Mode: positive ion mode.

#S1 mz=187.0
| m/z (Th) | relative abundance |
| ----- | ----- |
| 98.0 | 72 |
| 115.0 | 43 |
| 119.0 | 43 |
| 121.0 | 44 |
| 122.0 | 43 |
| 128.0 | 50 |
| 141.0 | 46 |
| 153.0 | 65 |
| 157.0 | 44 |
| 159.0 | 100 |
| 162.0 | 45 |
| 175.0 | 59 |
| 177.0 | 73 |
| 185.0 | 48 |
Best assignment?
Reads as inorganic or metal-containing ion. Estimated probability 0.65. RT 141 s.

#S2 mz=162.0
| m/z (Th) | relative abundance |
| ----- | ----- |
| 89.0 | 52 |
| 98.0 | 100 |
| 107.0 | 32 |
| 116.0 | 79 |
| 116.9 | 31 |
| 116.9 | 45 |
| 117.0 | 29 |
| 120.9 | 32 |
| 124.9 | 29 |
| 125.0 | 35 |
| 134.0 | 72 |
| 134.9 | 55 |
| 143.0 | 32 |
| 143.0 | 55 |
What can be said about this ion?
Reads as inorganic or metal-containing ion. Estimated probability 0.65. RT 146 s.

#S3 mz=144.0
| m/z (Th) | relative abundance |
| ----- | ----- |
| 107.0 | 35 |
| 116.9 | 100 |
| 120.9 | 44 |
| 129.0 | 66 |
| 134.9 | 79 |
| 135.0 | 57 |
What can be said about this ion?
Reads as inorganic or metal-containing ion. Estimated probability 0.65. RT 161 s.

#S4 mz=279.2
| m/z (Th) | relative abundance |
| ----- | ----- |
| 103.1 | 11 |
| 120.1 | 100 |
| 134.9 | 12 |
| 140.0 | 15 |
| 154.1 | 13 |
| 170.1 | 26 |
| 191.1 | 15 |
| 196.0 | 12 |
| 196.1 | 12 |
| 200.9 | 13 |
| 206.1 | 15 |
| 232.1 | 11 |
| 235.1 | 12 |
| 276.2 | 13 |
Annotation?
Tentative composition C15H23N2O3+. A better scan would help confirm this. RT 188 s.

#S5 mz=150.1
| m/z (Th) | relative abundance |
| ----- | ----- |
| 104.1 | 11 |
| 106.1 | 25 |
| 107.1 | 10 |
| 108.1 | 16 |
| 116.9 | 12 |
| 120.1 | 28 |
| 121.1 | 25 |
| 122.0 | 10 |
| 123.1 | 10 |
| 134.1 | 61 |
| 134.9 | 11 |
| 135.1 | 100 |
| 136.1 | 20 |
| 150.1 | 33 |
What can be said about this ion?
The ion is C10H16N+. A better scan would help confirm this. RT 221 s.

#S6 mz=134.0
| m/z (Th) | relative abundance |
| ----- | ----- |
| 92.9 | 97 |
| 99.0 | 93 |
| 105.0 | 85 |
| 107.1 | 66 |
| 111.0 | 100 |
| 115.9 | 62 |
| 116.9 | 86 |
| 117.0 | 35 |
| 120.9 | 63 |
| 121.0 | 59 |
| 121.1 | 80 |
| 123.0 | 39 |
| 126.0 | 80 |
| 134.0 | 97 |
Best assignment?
Reads as inorganic or metal-containing ion. Estimated probability 0.65. RT 231 s.

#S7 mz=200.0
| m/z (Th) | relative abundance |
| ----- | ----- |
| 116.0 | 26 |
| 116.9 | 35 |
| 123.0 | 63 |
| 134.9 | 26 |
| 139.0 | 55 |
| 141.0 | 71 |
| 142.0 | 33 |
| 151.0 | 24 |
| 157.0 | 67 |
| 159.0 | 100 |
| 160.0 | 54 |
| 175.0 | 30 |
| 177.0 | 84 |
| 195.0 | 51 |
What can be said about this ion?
Reads as inorganic or metal-containing ion. Estimated probability 0.65. RT 231 s.

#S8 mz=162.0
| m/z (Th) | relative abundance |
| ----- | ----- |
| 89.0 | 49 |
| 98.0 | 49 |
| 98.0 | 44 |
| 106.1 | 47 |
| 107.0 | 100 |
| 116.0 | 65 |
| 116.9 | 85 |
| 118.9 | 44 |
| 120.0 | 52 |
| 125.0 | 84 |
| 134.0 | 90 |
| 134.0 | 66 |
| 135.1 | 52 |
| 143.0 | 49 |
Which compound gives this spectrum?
Reads as inorganic or metal-containing ion. A better scan would help confirm this. Estimated probability 0.78. RT 234 s.

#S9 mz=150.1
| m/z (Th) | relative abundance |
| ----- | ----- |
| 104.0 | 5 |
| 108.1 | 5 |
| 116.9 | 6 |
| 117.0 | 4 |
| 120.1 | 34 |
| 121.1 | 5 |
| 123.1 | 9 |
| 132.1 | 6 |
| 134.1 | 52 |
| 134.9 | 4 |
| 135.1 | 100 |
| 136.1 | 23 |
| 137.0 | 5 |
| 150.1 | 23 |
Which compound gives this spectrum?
Tentative composition C10H16N+. A better scan would help confirm this. Estimated probability 0.89. RT 256 s.

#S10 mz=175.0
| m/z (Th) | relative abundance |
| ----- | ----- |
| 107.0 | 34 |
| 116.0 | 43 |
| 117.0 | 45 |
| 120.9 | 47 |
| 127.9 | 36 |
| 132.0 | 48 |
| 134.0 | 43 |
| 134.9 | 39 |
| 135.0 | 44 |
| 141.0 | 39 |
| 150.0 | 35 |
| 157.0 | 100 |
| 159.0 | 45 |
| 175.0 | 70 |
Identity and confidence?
Reads as inorganic or metal-containing ion. Estimated probability 0.65. RT 259 s.

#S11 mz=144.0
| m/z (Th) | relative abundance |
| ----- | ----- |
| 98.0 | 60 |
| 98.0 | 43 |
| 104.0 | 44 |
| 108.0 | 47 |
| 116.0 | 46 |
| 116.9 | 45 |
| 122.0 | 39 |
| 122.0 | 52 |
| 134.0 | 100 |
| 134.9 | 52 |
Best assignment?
Reads as inorganic or metal-containing ion. Estimated probability 0.65. RT 260 s.

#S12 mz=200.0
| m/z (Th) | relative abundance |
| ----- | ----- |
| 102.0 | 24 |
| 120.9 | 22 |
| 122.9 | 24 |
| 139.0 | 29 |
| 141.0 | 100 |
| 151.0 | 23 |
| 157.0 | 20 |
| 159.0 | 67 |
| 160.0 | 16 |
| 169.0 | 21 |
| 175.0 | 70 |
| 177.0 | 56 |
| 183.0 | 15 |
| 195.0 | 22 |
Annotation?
Reads as inorganic or metal-containing ion. Estimated probability 0.80. RT 262 s.

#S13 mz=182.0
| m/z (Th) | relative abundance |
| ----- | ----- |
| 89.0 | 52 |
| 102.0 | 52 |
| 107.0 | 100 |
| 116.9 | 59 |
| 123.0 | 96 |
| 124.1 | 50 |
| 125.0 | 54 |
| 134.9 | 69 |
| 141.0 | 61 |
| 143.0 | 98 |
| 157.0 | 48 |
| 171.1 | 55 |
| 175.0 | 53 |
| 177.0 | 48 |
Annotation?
Reads as inorganic or metal-containing ion. Estimated probability 0.65. RT 262 s.

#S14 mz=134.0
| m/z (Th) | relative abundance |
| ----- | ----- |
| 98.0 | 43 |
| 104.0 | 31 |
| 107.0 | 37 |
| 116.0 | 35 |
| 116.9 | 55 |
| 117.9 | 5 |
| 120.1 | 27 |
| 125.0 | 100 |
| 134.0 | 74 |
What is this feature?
Reads as inorganic or metal-containing ion. Estimated probability 0.80. RT 265 s.

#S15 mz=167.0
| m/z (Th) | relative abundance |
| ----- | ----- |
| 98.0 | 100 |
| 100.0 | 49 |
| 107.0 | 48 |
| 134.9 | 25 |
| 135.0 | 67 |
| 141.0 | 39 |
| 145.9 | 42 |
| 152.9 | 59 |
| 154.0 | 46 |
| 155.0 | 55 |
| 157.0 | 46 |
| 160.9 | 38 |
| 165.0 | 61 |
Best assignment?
Reads as inorganic or metal-containing ion. Estimated probability 0.65. RT 268 s.

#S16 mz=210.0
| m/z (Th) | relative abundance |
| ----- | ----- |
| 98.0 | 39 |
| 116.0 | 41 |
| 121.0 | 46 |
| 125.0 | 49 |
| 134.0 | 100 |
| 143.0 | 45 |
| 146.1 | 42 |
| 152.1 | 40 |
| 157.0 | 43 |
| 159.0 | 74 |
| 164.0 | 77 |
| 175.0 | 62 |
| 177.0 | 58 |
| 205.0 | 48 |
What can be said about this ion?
Reads as inorganic or metal-containing ion. Estimated probability 0.65. RT 268 s.

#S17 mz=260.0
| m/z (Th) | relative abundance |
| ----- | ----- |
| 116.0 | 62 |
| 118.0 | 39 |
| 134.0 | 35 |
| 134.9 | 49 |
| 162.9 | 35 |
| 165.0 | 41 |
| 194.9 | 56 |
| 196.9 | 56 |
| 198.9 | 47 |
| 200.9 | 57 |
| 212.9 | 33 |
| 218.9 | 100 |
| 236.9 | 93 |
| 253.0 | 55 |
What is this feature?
Reads as inorganic or metal-containing ion. Estimated probability 0.65. RT 277 s.

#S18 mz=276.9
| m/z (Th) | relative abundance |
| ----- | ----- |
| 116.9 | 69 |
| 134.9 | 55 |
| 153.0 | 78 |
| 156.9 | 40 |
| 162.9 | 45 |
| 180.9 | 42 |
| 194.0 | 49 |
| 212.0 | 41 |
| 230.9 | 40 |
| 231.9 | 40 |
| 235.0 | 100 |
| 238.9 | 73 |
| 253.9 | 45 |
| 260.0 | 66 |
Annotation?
Reads as inorganic or metal-containing ion. Estimated probability 0.65. RT 277 s.

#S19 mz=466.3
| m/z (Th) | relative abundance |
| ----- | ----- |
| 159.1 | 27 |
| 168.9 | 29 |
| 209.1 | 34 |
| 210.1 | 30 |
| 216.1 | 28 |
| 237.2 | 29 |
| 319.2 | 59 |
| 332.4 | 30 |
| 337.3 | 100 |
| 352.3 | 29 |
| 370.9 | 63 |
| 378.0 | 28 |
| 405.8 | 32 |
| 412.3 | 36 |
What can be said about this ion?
The ion is C26H44NO6+. A better scan would help confirm this. RT 281 s.

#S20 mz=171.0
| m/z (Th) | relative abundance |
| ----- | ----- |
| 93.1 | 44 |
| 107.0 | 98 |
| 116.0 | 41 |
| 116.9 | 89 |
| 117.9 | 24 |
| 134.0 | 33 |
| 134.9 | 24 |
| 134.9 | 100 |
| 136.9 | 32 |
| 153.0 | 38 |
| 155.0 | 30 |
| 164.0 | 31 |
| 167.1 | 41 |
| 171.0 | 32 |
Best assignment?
Reads as inorganic or metal-containing ion. Estimated probability 0.65. RT 284 s.

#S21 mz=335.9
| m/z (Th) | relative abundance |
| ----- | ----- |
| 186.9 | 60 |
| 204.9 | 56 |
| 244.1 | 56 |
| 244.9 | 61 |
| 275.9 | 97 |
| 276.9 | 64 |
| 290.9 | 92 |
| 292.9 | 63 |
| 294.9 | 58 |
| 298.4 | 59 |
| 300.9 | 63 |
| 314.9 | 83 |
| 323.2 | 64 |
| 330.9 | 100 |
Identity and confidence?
Reads as inorganic or metal-containing ion. Estimated probability 0.65. RT 286 s.

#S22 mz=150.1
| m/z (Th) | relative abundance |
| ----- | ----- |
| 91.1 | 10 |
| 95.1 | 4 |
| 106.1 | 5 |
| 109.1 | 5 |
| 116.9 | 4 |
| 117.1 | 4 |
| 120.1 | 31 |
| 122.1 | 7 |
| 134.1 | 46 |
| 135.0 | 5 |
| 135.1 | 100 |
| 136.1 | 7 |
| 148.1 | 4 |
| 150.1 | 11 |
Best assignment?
The ion is C10H16N+. Class: Pyridines and derivatives. A better scan would help confirm this. Estimated probability 0.98. RT 289 s.

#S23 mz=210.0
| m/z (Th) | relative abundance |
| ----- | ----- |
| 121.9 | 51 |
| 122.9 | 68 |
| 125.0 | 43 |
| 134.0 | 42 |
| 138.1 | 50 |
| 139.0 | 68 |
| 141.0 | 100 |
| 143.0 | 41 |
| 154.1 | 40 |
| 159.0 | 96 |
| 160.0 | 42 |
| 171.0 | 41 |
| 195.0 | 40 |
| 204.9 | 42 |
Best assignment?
Reads as inorganic or metal-containing ion. Estimated probability 0.65. RT 290 s.

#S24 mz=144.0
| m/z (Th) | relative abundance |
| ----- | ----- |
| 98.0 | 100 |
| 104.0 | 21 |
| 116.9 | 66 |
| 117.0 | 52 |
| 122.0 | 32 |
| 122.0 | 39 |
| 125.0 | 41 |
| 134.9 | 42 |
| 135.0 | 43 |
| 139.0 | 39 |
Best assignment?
Reads as inorganic or metal-containing ion. Estimated probability 0.65. RT 294 s.

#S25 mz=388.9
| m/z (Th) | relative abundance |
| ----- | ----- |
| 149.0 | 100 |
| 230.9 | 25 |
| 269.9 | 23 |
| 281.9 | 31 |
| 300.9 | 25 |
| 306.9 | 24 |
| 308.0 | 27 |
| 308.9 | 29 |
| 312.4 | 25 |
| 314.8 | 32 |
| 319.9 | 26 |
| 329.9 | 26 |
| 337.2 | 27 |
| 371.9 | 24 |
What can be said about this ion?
Reads as inorganic or metal-containing ion. Estimated probability 0.65. RT 294 s.

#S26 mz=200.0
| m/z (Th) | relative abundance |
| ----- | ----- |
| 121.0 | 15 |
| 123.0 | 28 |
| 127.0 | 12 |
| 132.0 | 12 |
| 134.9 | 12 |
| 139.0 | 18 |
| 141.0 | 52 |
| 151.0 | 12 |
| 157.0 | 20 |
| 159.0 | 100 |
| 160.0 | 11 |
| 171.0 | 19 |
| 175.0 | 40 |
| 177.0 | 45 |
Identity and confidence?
Reads as inorganic or metal-containing ion. Estimated probability 0.65. RT 298 s.

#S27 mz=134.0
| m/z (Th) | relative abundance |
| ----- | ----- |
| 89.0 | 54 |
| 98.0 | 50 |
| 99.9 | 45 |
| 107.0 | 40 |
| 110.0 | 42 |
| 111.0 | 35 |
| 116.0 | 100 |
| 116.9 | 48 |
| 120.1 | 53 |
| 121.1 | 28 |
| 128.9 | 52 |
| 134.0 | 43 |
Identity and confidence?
Reads as inorganic or metal-containing ion. Estimated probability 0.65. RT 298 s.

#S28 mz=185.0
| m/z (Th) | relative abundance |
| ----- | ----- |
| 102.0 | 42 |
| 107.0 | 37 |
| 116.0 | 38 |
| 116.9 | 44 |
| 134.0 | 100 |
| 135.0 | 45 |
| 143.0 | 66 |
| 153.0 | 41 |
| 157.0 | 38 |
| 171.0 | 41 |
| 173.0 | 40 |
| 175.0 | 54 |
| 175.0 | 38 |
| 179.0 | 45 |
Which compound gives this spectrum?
Reads as inorganic or metal-containing ion. Estimated probability 0.65. RT 303 s.

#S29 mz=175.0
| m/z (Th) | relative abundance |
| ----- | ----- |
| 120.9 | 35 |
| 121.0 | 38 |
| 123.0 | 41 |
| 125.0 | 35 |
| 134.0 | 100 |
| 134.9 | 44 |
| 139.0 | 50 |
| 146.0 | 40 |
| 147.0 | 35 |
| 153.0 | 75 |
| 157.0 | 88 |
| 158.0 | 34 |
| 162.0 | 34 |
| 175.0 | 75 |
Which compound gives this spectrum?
Reads as inorganic or metal-containing ion. Estimated probability 0.65. RT 304 s.

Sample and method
Species: Homo sapiens
MS platform: maXis
Study design: Longitudinal sputum samples from cystic fibrosis patients were profiled by untargeted LC-MS/MS to see how the sputum metabolome changes through pulmonary exacerbation, treatment and stable periods. The design also examines patient-to-patient variation, including one patient followed over several exacerbations.
This injection: extract: ethyl acetate then methanol; clinical group: cystic fibrosis; material: sputum; method: Bruker maXis qTOF, positive mode, LC-MS/MS
Project: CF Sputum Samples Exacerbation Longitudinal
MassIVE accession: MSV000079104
